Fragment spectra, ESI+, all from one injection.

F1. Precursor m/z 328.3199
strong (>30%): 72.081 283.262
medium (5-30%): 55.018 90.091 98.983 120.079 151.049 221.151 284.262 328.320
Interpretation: Tentative composition C20H42NO2+. This spectrum alone may not be enough to confirm it. Confidence 0.60.
Fragment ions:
- 328.320: C20H42NO2+ (precursor)
- 283.262: C18H35O2+ loss of C2H7N
- 90.091: C4H12NO+
- 72.081: C4H10N+
- 55.018: C3H3O+
Possible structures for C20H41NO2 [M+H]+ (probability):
- 1-(dimethylamino)ethyl hexadecanoate, CCCCCCCCCCCCCCCC(=O)OC(C)N(C)C 10%
- 2-(dimethylamino)ethyl hexadecanoate, CCCCCCCCCCCCCCCC(=O)OCCN(C)C 8%
- none of these 82%

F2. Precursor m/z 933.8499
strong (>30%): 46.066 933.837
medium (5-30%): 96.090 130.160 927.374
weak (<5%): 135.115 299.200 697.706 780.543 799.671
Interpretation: By mass alone: 130.160 C8H20N+, 46.066 C2H8N+.

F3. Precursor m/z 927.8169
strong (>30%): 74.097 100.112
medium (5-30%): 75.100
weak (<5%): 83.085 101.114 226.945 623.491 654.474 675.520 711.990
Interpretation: By mass alone: 100.112 C6H14N+, 74.097 C4H12N+.

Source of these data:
Species: Homo sapiens
Acquired on: 6545 Q-TOF LC/MS
Dataset: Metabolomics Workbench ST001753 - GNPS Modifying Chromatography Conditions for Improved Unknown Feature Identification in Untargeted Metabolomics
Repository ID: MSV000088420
